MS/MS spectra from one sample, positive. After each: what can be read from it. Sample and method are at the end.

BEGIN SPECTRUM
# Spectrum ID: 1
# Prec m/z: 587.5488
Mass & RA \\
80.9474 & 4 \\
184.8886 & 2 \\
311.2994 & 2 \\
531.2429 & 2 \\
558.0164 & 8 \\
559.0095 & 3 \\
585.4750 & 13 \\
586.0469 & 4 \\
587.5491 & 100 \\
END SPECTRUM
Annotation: Composition C36H72N2NaO2+; not identified further. This ion alone may not settle the call. Retention 9.9 min.

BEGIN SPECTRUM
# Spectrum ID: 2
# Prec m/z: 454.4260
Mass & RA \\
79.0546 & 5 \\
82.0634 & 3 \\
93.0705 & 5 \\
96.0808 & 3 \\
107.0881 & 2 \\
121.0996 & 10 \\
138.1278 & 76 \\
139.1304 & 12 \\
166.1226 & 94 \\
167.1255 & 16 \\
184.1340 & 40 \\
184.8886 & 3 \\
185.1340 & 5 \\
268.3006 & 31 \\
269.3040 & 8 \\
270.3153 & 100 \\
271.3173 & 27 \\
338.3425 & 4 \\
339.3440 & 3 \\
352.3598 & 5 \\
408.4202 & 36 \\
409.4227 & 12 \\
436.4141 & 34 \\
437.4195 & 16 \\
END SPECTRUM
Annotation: Tentatively 10-(octadecylamino)-10-oxodecanoic acid, CCCCCCCCCCCCCCCCCCNC(=O)CCCCCCCCC(=O)O or a related isomer (C28H55NO3, [M+H]+). Class: Fatty Acyls. (p = 0.69). Retention 9.2 min.
Peak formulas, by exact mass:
  79.0546: C6H7+
  93.0705: C7H9+
  138.1278: C9H16N+
  166.1226: C10H16NO+
  184.1340: C10H18NO2+
  268.3006: C18H38N+
  270.3153: C18H40N+
  338.3425: C22H44NO+
  408.4202: C27H54NO+ (loss of CH2O2)
  436.4141: C28H54NO2+ (loss of H2O)
Possible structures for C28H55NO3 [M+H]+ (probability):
  10-(octadecylamino)-10-oxodecanoic acid, CCCCCCCCCCCCCCCCCCNC(=O)CCCCCCCCC(=O)O, p=0.69
  none of these, p=0.31

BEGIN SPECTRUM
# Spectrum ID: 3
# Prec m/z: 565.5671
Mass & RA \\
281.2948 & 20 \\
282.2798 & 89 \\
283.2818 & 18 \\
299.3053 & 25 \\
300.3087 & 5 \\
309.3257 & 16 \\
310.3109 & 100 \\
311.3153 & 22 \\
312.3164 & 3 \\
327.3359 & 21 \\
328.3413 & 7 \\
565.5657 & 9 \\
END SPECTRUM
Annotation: [M+H]+ of C36H72N2O2; probably N-[2-(hexadecanoylamino)ethyl]octadecanamide, CCCCCCCCCCCCCCCCCC(=O)NCCNC(=O)CCCCCCCCCCCCCCC or a near isomer. Class: Fatty Acyls. (p = 0.73). Retention 9.9 min.
Peak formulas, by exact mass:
  281.2948: C18H37N2+
  282.2798: C18H36NO+
  299.3053: C18H39N2O+
  309.3257: C20H41N2+
  310.3109: C20H40NO+
  565.5657: C36H73N2O2+ (precursor)
Possible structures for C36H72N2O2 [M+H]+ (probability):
  N-[2-(hexadecanoylamino)ethyl]octadecanamide, CCCCCCCCCCCCCCCCCC(=O)NCCNC(=O)CCCCCCCCCCCCCCC, p=0.73
  none of these, p=0.27

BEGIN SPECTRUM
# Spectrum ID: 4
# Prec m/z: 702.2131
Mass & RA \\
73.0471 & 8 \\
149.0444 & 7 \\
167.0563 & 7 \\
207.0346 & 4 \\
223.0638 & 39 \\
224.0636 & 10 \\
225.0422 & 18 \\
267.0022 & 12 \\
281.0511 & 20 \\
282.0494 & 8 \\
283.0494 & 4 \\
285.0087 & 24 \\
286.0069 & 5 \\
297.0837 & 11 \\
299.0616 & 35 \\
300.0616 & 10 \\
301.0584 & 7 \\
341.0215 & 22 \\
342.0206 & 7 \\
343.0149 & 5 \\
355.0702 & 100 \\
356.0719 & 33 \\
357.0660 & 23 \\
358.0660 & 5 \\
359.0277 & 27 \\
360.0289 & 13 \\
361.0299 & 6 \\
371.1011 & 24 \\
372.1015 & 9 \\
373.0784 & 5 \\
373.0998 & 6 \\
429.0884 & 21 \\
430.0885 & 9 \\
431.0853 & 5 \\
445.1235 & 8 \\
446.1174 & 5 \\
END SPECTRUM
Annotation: By mass alone: 167.0563 C6H7N4O2+, 149.0444 C5H9O5+. Retention 9.6 min.

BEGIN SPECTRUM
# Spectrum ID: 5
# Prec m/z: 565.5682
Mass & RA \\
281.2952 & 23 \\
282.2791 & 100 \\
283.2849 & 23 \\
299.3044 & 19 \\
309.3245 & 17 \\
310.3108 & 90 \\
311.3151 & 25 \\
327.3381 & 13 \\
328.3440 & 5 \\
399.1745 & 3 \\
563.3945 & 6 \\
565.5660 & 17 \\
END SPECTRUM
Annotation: [M+H]+ of C36H72N2O2; probably N-[2-(hexadecanoylamino)ethyl]octadecanamide, CCCCCCCCCCCCCCCCCC(=O)NCCNC(=O)CCCCCCCCCCCCCCC or a near isomer. Class: Fatty Acyls. (p = 0.73). Retention 10.5 min.
Peak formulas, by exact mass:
  281.2952: C18H37N2+
  282.2791: C18H36NO+
  310.3108: C20H40NO+
  327.3381: C20H43N2O+
  565.5660: C36H73N2O2+ (precursor)
Possible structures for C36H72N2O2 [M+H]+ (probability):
  N-[2-(hexadecanoylamino)ethyl]octadecanamide, CCCCCCCCCCCCCCCCCC(=O)NCCNC(=O)CCCCCCCCCCCCCCC, p=0.73
  none of these, p=0.27

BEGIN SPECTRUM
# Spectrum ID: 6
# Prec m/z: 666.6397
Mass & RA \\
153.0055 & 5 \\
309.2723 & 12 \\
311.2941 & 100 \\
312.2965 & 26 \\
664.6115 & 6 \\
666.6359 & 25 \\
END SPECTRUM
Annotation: Candidate ion formulas, none certain: C42H84NO4+ (53% of fragment height). Retention 9.1 min.

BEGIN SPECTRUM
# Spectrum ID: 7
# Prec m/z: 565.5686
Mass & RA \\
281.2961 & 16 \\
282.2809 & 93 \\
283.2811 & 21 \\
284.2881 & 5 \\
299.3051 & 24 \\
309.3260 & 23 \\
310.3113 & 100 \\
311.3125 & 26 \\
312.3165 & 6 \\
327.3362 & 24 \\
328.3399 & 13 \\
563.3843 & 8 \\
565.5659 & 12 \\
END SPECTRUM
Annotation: Tentative composition C36H73N2O2+. This spectrum alone may not be enough to confirm it. (p = 0.77). Retention 9.9 min.
Peak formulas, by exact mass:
  281.2961: C18H37N2+
  299.3051: C18H39N2O+
  309.3260: C20H41N2+
  310.3113: C20H40NO+
  327.3362: C20H43N2O+
  565.5659: C36H73N2O2+ (precursor)
Possible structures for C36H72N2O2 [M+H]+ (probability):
  N-[2-(hexadecanoylamino)ethyl]octadecanamide, CCCCCCCCCCCCCCCCCC(=O)NCCNC(=O)CCCCCCCCCCCCCCC, p=0.11
  CCCCCCCCCCCCCCCC(=O)NCCN(CC)C(=O)CCCCCCCCCCCCCCC (in silico), p=0.05
  none of these, p=0.84

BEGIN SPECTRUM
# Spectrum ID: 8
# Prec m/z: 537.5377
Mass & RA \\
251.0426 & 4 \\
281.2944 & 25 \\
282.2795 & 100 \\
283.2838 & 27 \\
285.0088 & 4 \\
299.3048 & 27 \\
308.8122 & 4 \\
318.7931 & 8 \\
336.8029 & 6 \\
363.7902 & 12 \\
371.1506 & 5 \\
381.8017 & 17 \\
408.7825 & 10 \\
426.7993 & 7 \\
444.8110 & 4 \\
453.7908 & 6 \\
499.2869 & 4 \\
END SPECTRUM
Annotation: Tentatively N-[2-(hexadecanoylamino)ethyl]hexadecanamide, CCCCCCCCCCCCCCCC(=O)NCCNC(=O)CCCCCCCCCCCCCCC or a related isomer (C34H68N2O2, [M+H]+). Class: Fatty Acyls. (p = 0.69). Retention 10.5 min.
Peak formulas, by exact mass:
  281.2944: C18H37N2+
  282.2795: C18H36NO+
  299.3048: C18H39N2O+
Possible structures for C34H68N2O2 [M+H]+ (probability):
  N-[2-(hexadecanoylamino)ethyl]hexadecanamide, CCCCCCCCCCCCCCCC(=O)NCCNC(=O)CCCCCCCCCCCCCCC, p=0.69
  none of these, p=0.31

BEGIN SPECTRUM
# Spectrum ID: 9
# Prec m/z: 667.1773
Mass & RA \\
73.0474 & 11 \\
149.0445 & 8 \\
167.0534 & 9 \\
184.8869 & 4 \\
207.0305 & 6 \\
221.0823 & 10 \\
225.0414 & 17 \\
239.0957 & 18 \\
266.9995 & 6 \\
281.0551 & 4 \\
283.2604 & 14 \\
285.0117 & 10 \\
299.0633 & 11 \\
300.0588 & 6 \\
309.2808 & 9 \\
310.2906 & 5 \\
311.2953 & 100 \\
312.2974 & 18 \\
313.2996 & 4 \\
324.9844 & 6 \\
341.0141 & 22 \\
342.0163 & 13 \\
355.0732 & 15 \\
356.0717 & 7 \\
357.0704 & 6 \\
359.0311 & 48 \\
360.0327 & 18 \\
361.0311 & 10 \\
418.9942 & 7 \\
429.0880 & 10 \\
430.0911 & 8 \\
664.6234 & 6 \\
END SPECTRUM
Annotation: Likely siloxane background ion. (p = 0.95). Retention 9.6 min.

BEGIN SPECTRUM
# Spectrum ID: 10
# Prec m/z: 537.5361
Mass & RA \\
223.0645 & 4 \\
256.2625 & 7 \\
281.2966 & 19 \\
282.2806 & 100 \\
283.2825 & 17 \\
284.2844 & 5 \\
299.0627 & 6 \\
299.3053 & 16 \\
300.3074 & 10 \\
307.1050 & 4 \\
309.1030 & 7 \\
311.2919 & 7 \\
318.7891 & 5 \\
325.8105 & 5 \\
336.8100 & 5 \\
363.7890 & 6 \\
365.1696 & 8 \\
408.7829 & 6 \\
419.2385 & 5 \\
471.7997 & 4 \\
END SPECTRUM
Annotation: Composition C34H69N2O2+; not identified further. Retention 9.9 min.

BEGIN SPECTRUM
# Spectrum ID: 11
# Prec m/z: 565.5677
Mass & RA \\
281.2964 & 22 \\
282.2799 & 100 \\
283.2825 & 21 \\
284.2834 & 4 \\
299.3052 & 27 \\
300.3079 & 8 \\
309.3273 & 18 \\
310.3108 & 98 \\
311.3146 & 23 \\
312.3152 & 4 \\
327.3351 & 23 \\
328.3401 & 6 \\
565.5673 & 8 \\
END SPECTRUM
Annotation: [M+H]+ of C36H72N2O2; probably N-[2-(hexadecanoylamino)ethyl]octadecanamide, CCCCCCCCCCCCCCCCCC(=O)NCCNC(=O)CCCCCCCCCCCCCCC or a near isomer. Class: Fatty Acyls. (p = 0.73). Retention 9.9 min.
Peak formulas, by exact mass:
  282.2799: C18H36NO+
  299.3052: C18H39N2O+
  309.3273: C20H41N2+
  310.3108: C20H40NO+
  565.5673: C36H73N2O2+ (precursor)
Possible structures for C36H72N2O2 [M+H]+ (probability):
  N-[2-(hexadecanoylamino)ethyl]octadecanamide, CCCCCCCCCCCCCCCCCC(=O)NCCNC(=O)CCCCCCCCCCCCCCC, p=0.73
  none of these, p=0.27

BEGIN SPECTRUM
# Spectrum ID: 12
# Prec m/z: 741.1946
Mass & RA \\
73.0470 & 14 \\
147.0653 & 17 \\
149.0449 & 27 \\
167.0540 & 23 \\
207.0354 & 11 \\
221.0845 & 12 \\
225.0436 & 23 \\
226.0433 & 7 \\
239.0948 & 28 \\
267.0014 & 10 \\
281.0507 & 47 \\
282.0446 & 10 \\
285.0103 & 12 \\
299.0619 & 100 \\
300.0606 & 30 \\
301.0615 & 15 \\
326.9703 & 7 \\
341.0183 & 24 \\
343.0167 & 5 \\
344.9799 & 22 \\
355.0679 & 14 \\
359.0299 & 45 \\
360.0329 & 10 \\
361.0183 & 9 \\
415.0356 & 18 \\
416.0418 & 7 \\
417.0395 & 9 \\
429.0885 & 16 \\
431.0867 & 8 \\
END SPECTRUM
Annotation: By mass alone: 149.0449 C5H9O5+, 147.0653 C6H11O4+. Retention 10.0 min.

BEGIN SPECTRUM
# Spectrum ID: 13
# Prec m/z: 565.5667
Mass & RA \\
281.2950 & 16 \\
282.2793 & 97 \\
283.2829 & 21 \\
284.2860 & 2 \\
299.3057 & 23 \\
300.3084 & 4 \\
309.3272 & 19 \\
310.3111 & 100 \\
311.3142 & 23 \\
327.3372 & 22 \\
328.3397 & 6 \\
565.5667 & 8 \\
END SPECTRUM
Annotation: [M+H]+ of C36H72N2O2; probably N-[2-(hexadecanoylamino)ethyl]octadecanamide, CCCCCCCCCCCCCCCCCC(=O)NCCNC(=O)CCCCCCCCCCCCCCC or a near isomer. Class: Fatty Acyls. (p = 0.73). Retention 10.0 min.
Peak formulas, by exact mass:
  281.2950: C18H37N2+
  282.2793: C18H36NO+
  299.3057: C18H39N2O+
  309.3272: C20H41N2+
  310.3111: C20H40NO+
  327.3372: C20H43N2O+
  565.5667: C36H73N2O2+ (precursor)
Possible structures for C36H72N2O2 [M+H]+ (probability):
  N-[2-(hexadecanoylamino)ethyl]octadecanamide, CCCCCCCCCCCCCCCCCC(=O)NCCNC(=O)CCCCCCCCCCCCCCC, p=0.73
  none of these, p=0.27

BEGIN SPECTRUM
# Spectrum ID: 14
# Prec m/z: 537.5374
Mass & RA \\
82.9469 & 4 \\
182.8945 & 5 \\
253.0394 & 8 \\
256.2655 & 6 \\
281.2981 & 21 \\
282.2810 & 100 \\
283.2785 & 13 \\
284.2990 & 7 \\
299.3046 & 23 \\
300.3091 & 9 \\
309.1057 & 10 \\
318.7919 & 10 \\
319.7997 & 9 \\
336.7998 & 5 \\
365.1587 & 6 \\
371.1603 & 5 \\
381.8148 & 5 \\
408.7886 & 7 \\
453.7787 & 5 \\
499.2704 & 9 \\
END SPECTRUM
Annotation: Composition C34H69N2O2+; not identified further. Retention 9.9 min.

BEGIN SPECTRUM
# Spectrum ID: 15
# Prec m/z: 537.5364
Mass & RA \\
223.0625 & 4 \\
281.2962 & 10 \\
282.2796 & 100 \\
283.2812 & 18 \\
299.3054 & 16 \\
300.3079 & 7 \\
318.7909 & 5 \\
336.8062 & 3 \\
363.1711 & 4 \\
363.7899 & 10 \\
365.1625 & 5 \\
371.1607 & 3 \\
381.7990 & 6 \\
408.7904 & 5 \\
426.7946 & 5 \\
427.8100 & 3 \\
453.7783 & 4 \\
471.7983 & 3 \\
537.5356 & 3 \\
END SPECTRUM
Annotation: Tentatively N-[2-(hexadecanoylamino)ethyl]hexadecanamide, CCCCCCCCCCCCCCCC(=O)NCCNC(=O)CCCCCCCCCCCCCCC or a related isomer (C34H68N2O2, [M+H]+). Class: Fatty Acyls. A better scan would help confirm this. (p = 0.68). Retention 10.4 min.
Peak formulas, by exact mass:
  281.2962: C18H37N2+
  282.2796: C18H36NO+
  299.3054: C18H39N2O+
  537.5356: C34H69N2O2+ (precursor)
Possible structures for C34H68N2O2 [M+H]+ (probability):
  N-[2-(hexadecanoylamino)ethyl]hexadecanamide, CCCCCCCCCCCCCCCC(=O)NCCNC(=O)CCCCCCCCCCCCCCC, p=0.68
  none of these, p=0.32

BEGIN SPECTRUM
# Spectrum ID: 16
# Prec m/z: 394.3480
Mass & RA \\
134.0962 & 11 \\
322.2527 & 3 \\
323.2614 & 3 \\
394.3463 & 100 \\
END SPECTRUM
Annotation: Likely DODPA, CC(C)(C)CC(C)(C)c1ccc(Nc2ccc(C(C)(C)CC(C)(C)C)cc2)cc1 (C28H43N, [M+H]+). Class: Benzene and substituted derivatives. (p = 0.71). Retention 10.0 min.
Peak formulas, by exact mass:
  134.0962: C9H12N+
  322.2527: C23H32N+ (loss of C5H12)
  323.2614: C23H33N+•
  394.3463: C28H44N+ (precursor)
Possible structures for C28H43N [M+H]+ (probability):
  DODPA, CC(C)(C)CC(C)(C)c1ccc(Nc2ccc(C(C)(C)CC(C)(C)C)cc2)cc1, p=0.71
  CCCCCC(C)(C)c1ccc(Nc2ccc(C(C)(C)CCCCC)cc2)cc1, p=0.12
  CCC(C)(C)C(C)(C)c1ccc(Nc2ccc(C(C)(C)C(C)(C)CC)cc2)cc1, p=0.04
  none of these, p=0.13

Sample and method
Organism or sample type: Acinonyx jubatus
MS platform: maXis
Treatment: beef-only diet
Extract: 50% methanol
Material: feces
Method: C18 UHPLC, maXis Q-TOF, positive mode
Data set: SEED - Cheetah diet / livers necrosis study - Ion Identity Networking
